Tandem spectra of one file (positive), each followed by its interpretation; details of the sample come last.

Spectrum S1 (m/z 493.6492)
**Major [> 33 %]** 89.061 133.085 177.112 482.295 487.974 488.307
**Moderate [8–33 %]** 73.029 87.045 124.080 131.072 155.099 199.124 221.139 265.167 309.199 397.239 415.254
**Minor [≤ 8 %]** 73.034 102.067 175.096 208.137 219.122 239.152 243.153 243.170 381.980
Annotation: Low-mass fragments fit 87.045 C4H7O2+, 73.029 C3H5O2+. Formula: undetermined. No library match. Retention 20 s.

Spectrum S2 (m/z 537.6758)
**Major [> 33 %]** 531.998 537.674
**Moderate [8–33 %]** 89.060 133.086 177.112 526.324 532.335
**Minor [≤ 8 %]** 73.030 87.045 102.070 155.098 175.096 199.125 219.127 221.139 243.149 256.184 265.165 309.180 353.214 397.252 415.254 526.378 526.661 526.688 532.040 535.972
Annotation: Low-mass fragments fit 89.060 C4H9O2+, 87.045 C4H7O2+. Formula: undetermined. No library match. Retention 20 s.

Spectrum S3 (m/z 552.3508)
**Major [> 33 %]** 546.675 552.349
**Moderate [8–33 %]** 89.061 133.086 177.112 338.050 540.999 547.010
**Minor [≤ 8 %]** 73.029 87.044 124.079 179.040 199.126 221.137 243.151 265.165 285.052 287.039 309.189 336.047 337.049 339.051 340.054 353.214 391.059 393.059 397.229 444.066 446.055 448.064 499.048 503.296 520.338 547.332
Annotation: Low-mass fragments fit 133.086 C6H13O3+, 87.044 C4H7O2+, 73.029 C3H5O2+. Formula: undetermined. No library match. Retention 20 s.

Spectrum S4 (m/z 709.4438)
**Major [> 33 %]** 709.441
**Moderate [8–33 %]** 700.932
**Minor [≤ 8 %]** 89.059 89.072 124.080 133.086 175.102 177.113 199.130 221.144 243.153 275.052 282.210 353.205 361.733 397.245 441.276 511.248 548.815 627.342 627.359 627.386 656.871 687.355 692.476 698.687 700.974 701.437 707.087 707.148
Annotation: Low-mass fragments fit 133.086 C6H13O3+, 89.059 C4H9O2+. Formula: undetermined. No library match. Retention 21 s.

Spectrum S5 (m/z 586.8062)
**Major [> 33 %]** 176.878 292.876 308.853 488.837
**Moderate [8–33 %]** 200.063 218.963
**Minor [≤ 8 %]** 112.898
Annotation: Likely inorganic or metal-containing ion. A better scan would help confirm this. Estimated probability 0.72. Retention 26 s.

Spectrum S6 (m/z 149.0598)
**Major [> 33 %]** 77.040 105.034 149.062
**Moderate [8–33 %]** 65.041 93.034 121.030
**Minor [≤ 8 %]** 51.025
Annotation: Mass differences fit C2H4 to 121.030. Low-mass fragments fit 93.034 C6H5O+. Formula: undetermined. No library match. Retention 37 s.

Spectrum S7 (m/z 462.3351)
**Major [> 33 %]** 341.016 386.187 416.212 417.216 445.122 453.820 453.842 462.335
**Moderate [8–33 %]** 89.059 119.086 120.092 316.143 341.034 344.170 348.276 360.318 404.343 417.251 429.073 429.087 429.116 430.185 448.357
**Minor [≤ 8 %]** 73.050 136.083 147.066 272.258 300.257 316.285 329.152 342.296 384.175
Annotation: Low-mass fragments fit 119.086 C9H11+, 89.059 C4H9O2+. Formula: undetermined. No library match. Retention 41 s.

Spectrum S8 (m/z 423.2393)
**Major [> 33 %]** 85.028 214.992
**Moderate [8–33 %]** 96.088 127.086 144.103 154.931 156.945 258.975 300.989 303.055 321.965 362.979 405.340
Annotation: Low-mass fragments fit 144.103 C7H14NO2+, 85.028 C4H5O2+. Formula: undetermined. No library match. Retention 64 s.

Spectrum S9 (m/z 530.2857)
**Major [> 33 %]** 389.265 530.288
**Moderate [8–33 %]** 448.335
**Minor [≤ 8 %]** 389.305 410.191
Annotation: Best ion formula, uncertain: C26H45NO8P+. A better scan would help confirm this. Retention 90 s.

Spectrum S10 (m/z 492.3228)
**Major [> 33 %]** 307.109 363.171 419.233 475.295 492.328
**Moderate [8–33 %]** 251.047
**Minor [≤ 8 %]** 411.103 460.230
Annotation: [M+NH4]+ of C28H43O4P, probably bis(2,4-ditert-butylphenyl) hydrogen phosphate, CC(C)(C)c1ccc(OP(=O)(O)Oc2ccc(C(C)(C)C)cc2C(C)(C)C)c(C(C)(C)C)c1. Estimated probability 0.73. Retention 134 s.
Annotated peaks: 251.047: C12H12O4P+; 307.109: C16H20O4P+ loss of C12H27N; 363.171: C20H28O4P+ loss of C8H19N; 419.233: C24H36O4P+ loss of C4H11N; 475.295: C28H44O4P+ loss of NH3; 492.328: C28H47NO4P+ (precursor)
Structure candidates for C28H43O4P [M+NH4]+, most likely first: bis(2,4-ditert-butylphenyl) hydrogen phosphate, CC(C)(C)c1ccc(OP(=O)(O)Oc2ccc(C(C)(C)C)cc2C(C)(C)C)c(C(C)(C)C)c1 73%; other 27%

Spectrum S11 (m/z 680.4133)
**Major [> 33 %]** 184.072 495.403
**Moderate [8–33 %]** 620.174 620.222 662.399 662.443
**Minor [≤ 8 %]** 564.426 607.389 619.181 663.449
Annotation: Candidate ion formulas, none certain: C33H63NO11P+ (score 0.53, explains 59%); C38H59NNaO8+ (score 0.42, explains 59%). Top candidate: [M+H]+ of C33H62NO11P. Assuming C33H63NO11P+: fragment formulas: 662.399 C33H61NO10P+, 495.403 C30H55O5+, 184.072 C5H15NO4P+. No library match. Retention 150 s.

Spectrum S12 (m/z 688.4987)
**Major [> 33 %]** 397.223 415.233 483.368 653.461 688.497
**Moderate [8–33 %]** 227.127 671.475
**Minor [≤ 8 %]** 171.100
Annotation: Best ion formula, uncertain: C37H70NO10+. Retention 150 s.
Annotated peaks: 227.127: C12H19O4+; 415.233: C21H35O8+; 483.368: C28H51O6+; 653.461: C37H65O9+ loss of H2O + NH3; 671.475: C37H67O10+ loss of NH3; 688.497: C37H70NO10+ (precursor)

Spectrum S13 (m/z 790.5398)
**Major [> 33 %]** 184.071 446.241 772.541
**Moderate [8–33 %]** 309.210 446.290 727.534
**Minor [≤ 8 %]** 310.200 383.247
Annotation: Best ion formula, uncertain: C45H77NO8P+. Retention 195 s.

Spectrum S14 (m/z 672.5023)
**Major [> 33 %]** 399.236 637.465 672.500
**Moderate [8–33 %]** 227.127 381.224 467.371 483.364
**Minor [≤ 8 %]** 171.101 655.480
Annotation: Best ion formula, uncertain: C37H70NO9+. Retention 215 s.
Annotated peaks: 171.101: C9H15O3+; 227.127: C12H19O4+; 399.236: C21H35O7+; 467.371: C28H51O5+; 637.465: C37H65O8+ loss of H2O + NH3; 655.480: C37H67O9+ loss of NH3; 672.500: C37H70NO9+ (precursor)

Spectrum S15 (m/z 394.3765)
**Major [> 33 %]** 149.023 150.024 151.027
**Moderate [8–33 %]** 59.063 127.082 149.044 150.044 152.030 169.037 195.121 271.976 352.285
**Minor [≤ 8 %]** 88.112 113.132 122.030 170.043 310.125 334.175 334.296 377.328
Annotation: Low-mass fragments fit 113.132 C8H17+, 88.112 C5H14N+. Formula: undetermined. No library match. Retention 234 s.

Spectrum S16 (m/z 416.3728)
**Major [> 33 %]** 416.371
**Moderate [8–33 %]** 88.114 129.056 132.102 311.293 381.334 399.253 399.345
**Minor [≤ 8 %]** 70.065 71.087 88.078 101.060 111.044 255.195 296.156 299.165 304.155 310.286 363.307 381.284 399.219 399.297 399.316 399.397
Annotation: Mass differences fit NH3 to 399.345. Candidate ion formulas, none certain: C24H50NO4+ (score 0.92, explains 49%). Assuming C24H50NO4+: assigned ions: 399.345 C24H47O4+, 381.334 C24H45O3+, 311.293 C20H39O2+, 111.044 C6H7O2+, 101.060 C5H9O2+. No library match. Retention 238 s.

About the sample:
Species: Homo sapiens
Material: plasma
Project: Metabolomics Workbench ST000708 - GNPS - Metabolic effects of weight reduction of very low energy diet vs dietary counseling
